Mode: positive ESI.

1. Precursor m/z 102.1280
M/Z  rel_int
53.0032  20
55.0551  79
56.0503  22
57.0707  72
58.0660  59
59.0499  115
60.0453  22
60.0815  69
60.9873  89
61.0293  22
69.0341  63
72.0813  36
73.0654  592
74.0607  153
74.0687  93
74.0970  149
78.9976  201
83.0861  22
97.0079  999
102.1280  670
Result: Tentative composition C6H16N+. The call may need more than this one scan. Much of the strong signal is not assigned to this ion. The spectrum may be mixed. Elutes at 97 s. CE 55.

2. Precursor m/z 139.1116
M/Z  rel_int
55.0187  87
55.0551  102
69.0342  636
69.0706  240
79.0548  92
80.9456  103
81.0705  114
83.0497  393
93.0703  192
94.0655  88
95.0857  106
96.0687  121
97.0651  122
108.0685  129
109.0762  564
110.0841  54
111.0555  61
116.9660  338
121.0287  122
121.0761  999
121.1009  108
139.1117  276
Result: C9H15O+; most likely C9H14O as [M+H]+. No structure assigned. Elutes at 105 s. CE 55.

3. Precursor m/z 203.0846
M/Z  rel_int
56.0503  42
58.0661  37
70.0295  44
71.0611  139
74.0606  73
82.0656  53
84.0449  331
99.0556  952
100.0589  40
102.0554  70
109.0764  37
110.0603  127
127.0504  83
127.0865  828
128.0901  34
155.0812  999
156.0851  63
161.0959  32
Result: C8H15N2O2S+; most likely C8H14N2O2S as [M+H]+. No structure assigned. Confidence 0.79. Elutes at 133 s. CE 55.
Peak assignments: 155.0812 = C7H11N2O2+ loss of CH4S; 127.0865 = C6H11N2O+ loss of C2H4OS; 127.0504 = C5H7N2O2+ loss of C3H8S; 110.0603 = C6H8NO+ loss of C2H7NOS; 102.0554 = C4H8NO2+; 99.0556 = C4H7N2O+; 84.0449 = C4H6NO+; 82.0656 = C5H8N+; 74.0606 = C3H8NO+; 71.0611 = C3H7N2+; 70.0295 = C3H4NO+; 56.0503 = C3H6N+
Structure candidates for C8H14N2O2S [M+H]+, most likely first: 3-methyl-6-(2-methylsulfanylethyl)piperazine-2,5-dione, CSCCC1NC(=O)C(C)NC1=O (in silico), p=0.16; none of these, p=0.84

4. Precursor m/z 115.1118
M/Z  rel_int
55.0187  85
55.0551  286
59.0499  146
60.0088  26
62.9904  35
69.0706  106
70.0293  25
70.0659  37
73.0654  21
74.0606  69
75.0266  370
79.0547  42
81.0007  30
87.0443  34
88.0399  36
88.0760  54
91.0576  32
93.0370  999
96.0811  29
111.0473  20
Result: C7H15O+; most likely C7H14O as [M+H]+. No structure assigned. Much of the strong signal is not assigned to this ion. Elutes at 100 s. CE 55.

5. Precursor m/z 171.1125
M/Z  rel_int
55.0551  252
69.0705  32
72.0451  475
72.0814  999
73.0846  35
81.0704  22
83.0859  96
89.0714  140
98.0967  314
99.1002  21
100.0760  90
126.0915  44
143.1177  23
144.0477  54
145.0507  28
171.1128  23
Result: C8H15N2O2+; most likely C8H14N2O2 as [M+H]+. No structure assigned. Confidence 0.86. Elutes at 113 s. CE 55.
Peak assignments: 171.1128 = C8H15N2O2+ (precursor); 126.0915 = C7H12NO+ loss of CH3NO; 100.0760 = C5H10NO+ loss of C3H5NO; 98.0967 = C6H12N+ loss of C2H3NO2; 89.0714 = C3H9N2O+ loss of C5H6O; 83.0859 = C6H11+ loss of C2H4N2O2; 72.0814 = C4H10N+ loss of C4H5NO2; 72.0451 = C3H6NO+ loss of C5H9NO; 55.0551 = C4H7+
Structure candidates for C8H14N2O2 [M+H]+, most likely first: 2-methyl-5-propan-2-yl-2,5-dihydropyrazine-3,6-diol, CC1N=C(O)C(C(C)C)N=C1O, p=0.44; 3-ethyl-3,6-dimethylpiperazine-2,5-dione, CCC1(C)NC(=O)C(C)NC1=O, p=0.04; none of these, p=0.52

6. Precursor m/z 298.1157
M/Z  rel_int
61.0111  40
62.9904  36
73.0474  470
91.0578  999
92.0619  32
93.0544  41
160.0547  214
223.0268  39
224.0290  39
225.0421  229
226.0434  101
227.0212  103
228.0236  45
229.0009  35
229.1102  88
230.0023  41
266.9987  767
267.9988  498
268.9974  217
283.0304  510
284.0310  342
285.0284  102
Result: Ion formula C14H17N3NaO3+; adduct and structure open. This ion alone may not settle the call. Much of the strong signal is not assigned to this ion. Elutes at 184 s. CE 55.

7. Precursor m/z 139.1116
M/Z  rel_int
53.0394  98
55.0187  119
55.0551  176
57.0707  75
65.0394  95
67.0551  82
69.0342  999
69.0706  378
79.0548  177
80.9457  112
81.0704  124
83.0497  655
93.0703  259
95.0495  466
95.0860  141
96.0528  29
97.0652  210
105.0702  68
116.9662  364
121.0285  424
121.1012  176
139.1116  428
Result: C9H15O+; most likely C9H14O as [M+H]+. No structure assigned. Confidence 0.73. Elutes at 187 s. CE 55.
Peak assignments: 139.1116 = C9H15O+ (precursor); 121.1012 = C9H13+ loss of H2O; 105.0702 = C8H9+ loss of CH6O; 97.0652 = C6H9O+ loss of C3H6; 95.0860 = C7H11+ loss of C2H4O; 95.0495 = C6H7O+ loss of C3H8; 93.0703 = C7H9+ loss of C2H6O; 83.0497 = C5H7O+ loss of C4H8; 81.0704 = C6H9+ loss of C3H6O; 79.0548 = C6H7+ loss of C3H8O; 69.0706 = C5H9+ loss of C4H6O; 69.0342 = C4H5O+ loss of C5H10; 67.0551 = C5H7+ loss of C4H8O; 65.0394 = C5H5+ loss of C4H10O; 57.0707 = C4H9+ loss of C5H6O; 55.0551 = C4H7+ loss of C5H8O; 55.0187 = C3H3O+ loss of C6H12; 53.0394 = C4H5+ loss of C5H10O
Structure candidates for C9H14O [M+H]+, most likely first: Isophorone, CC1=CC(=O)CC(C)(C)C1, p=0.25; nona-1,3-dien-1-one, CCCCCC=CC=C=O, p=0.06; 3,5-dimethylcyclohept-2-en-1-one, CC1=CC(=O)CCC(C)C1, p=0.05; 5-ethyl-3-methylcyclohex-2-en-1-one, CCC1CC(=O)C=C(C)C1, p=0.04; none of these, p=0.60

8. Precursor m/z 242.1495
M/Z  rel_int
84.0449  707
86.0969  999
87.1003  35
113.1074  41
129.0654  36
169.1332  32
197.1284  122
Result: Tentatively CC(C)CC1NC(=O)C(CCC(N)=O)NC1=O or a related isomer (C11H19N3O3, [M+H]+). Likely class: Carboxylic acids and derivatives. Confidence 0.63. Elutes at 166 s. CE 55.
Peak assignments: 197.1284 = C10H17N2O2+ loss of CH3NO; 113.1074 = C6H13N2+; 86.0969 = C5H12N+; 84.0449 = C4H6NO+
Structure candidates for C11H19N3O3 [M+H]+, most likely first: CC(C)CC1NC(=O)C(CCC(N)=O)NC1=O, p=0.63; none of these, p=0.37

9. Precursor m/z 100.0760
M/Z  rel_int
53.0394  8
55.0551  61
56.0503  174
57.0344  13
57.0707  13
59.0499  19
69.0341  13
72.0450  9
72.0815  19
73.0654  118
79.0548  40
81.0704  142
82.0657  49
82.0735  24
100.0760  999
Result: C5H10NO+; most likely C5H9NO as [M+H]+. No structure assigned. Confidence 0.81. Elutes at 88 s. CE 55.
Peak assignments: 100.0760 = C5H10NO+ (precursor); 82.0657 = C5H8N+ loss of H2O; 73.0654 = C4H9O+ loss of HCN; 72.0815 = C4H10N+ loss of CO; 72.0450 = C3H6NO+ loss of C2H4; 69.0341 = C4H5O+ loss of CH5N; 59.0499 = C3H7O+ loss of C2H3N; 57.0707 = C4H9+ loss of HNCO; 57.0344 = C3H5O+ loss of C2H5N; 56.0503 = C3H6N+ loss of C2H4O; 55.0551 = C4H7+ loss of CH3NO; 53.0394 = C4H5+ loss of CH5NO

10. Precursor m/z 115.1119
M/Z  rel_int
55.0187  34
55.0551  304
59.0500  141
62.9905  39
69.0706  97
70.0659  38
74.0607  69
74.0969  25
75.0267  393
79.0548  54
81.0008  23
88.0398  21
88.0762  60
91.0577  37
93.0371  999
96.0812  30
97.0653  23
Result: C7H15O+; most likely C7H14O as [M+H]+. No structure assigned. Much of the strong signal is not assigned to this ion. Elutes at 177 s. CE 55.

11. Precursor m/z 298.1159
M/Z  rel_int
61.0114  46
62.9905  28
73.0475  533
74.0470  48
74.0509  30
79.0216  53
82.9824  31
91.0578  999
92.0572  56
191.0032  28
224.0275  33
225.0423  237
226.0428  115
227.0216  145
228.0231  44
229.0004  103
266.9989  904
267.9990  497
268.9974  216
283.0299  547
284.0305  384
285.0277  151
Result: Ion formula C14H17N3NaO3+; adduct and structure open. This ion alone may not settle the call. Much of the strong signal is not assigned to this ion. Elutes at 141 s. CE 55.

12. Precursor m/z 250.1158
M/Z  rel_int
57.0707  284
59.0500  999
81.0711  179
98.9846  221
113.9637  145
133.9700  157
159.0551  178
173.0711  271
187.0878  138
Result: C10H17N3NaO3+; most likely C10H17N3O3 as [M+Na]+. No structure assigned. Likely class: Carboxylic acids and derivatives. This ion alone may not settle the call. Confidence 0.84. Elutes at 133 s. CE 55.
Peak assignments: 173.0711 = C10H9N2O+ loss of H8NNaO2; 159.0551 = C9H7N2O+ loss of CH10NNaO2; 59.0500 = C3H7O+; 57.0707 = C4H9+

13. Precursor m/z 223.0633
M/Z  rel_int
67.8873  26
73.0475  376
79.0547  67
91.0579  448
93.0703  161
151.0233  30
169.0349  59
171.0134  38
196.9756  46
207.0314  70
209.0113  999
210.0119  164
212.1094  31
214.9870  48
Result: Small ions: 93.0703 C7H9+, 79.0547 C6H7+. Elutes at 117 s. CE 55.

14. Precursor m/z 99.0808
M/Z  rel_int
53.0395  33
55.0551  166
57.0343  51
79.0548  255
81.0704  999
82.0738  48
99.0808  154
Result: C6H11O+; most likely C6H10O as [M+H]+. No structure assigned. Confidence 0.79. Elutes at 156 s. CE 55.
Peak assignments: 99.0808 = C6H11O+ (precursor); 81.0704 = C6H9+ loss of H2O; 57.0343 = C3H5O+ loss of C3H6; 55.0551 = C4H7+ loss of C2H4O
Structure candidates for C6H10O [M+H]+, most likely first: Cyclohexanone, O=C1CCCCC1, p=0.25; 3-methylcyclopentanone, CC1CCC(=O)C1, p=0.08; 4-hexen-3-one, CC=CC(=O)CC, p=0.07; none of these, p=0.60

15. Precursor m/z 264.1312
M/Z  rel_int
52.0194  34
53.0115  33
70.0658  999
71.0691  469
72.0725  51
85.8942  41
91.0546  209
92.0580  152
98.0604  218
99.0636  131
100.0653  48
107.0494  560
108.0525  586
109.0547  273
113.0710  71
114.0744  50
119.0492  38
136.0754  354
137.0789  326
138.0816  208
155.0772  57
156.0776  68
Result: Tentatively CC(C)CC1NC(=O)C(CCC(N)=O)NC1=O or a related isomer (C11H19N3O3, [M+Na]+). Likely class: Carboxylic acids and derivatives. This ion alone may not settle the call. Confidence 0.58. Elutes at 168 s. CE 55.
Peak assignments: 136.0754 = C8H10NO+; 113.0710 = C5H9N2O+; 108.0525 = C3H7N3Na+; 107.0494 = C7H7O+; 98.0604 = C5H8NO+; 91.0546 = C7H7+; 70.0658 = C4H8N+

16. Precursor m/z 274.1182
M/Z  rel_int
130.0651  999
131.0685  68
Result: C14H16N3O3+; most likely C14H15N3O3 as [M+H]+. No structure assigned. Confidence 0.73. Elutes at 200 s. CE 55.
Peak assignments: 130.0651 = C9H8N+

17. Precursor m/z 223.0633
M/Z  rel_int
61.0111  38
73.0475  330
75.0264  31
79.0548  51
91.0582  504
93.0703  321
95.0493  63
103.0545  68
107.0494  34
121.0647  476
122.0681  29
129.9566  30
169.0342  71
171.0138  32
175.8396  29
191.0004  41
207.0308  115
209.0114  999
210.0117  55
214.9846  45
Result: Small ions: 121.0647 C8H9O+, 103.0545 C8H7+, 95.0493 C6H7O+, 93.0703 C7H9+. Elutes at 204 s. CE 55.

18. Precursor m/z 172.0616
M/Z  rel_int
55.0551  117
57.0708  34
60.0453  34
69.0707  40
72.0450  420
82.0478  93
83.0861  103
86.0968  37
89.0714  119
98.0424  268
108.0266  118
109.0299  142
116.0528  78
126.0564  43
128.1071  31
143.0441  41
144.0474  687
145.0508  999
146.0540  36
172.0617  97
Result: Losses from the precursor: HCN to 145.0508. Small ions: 145.0508 C7H5N4+. Elutes at 104 s. CE 55.

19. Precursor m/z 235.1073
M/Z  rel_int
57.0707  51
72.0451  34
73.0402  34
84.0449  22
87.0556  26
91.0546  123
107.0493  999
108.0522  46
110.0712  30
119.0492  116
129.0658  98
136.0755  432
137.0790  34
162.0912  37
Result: Tentatively cyclo(L-Tyr-Ala), CC1NC(=O)C(Cc2ccc(O)cc2)NC1=O or a related isomer (C12H14N2O3, [M+H]+). Likely class: Carboxylic acids and derivatives. Confidence 0.66. Elutes at 91 s. CE 55.
Peak assignments: 136.0755 = C8H10NO+ loss of C4H5NO2; 129.0658 = C5H9N2O2+; 119.0492 = C8H7O+; 107.0493 = C7H7O+; 91.0546 = C7H7+; 57.0707 = C4H9+
Structure candidates for C12H14N2O3 [M+H]+, most likely first: cyclo(L-Tyr-Ala), CC1NC(=O)C(Cc2ccc(O)cc2)NC1=O, p=0.66; CC(O)C1=NC(Cc2ccc(O)cc2)C(=O)N1 (in silico), p=0.03; none of these, p=0.31

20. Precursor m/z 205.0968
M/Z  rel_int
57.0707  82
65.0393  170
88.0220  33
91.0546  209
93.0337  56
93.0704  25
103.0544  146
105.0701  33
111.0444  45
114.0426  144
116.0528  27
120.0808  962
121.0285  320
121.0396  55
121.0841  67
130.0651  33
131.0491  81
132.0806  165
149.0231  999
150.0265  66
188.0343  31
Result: C11H13N2O2+; most likely C11H12N2O2 as [M+H]+. No structure assigned. Likely class: Carboxylic acids and derivatives. Confidence 0.98. Elutes at 181 s. CE 55.
Peak assignments: 132.0806 = C9H10N+ loss of C2H3NO2; 131.0491 = C9H7O+ loss of C2H6N2O; 121.0396 = C6H5N2O+ loss of C5H8O; 121.0285 = C7H5O2+ loss of C4H8N2; 120.0808 = C8H10N+ loss of C3H3NO2; 111.0444 = C6H7O2+ loss of C5H6N2; 103.0544 = C8H7+; 93.0337 = C6H5O+; 91.0546 = C7H7+; 65.0393 = C5H5+; 57.0707 = C4H9+
Structure candidates for C11H12N2O2 [M+H]+, most likely first: O=C1CNC(=O)C(Cc2ccccc2)N1, p=0.21; none of these, p=0.79

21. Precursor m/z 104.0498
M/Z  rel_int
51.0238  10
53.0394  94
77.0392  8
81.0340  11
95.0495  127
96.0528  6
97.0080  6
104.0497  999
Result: Ion formula C7H6N+; adduct and structure open. Elutes at 157 s. CE 55.

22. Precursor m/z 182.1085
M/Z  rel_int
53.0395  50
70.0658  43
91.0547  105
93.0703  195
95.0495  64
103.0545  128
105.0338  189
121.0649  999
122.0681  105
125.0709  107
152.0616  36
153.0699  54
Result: Small ions: 103.0545 C8H7+. Elutes at 201 s. CE 55.

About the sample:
Listed for the study as a whole: Human (Intestinal bacteria), Mouse (Intestinal bacteria), Bacteroides (B.fragilis and B.thetaiotaomicron)
Instrument: Thermo Q-Exactive HF
Preparation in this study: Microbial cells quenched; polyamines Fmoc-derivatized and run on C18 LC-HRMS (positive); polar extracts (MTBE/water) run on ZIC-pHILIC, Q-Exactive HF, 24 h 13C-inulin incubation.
Sample metadata: treatment: 13C-labelled inulin tracer; time: 24 h; material: culture medium supernatant; method: Fmoc-derivatization-LC-HRMS
Title: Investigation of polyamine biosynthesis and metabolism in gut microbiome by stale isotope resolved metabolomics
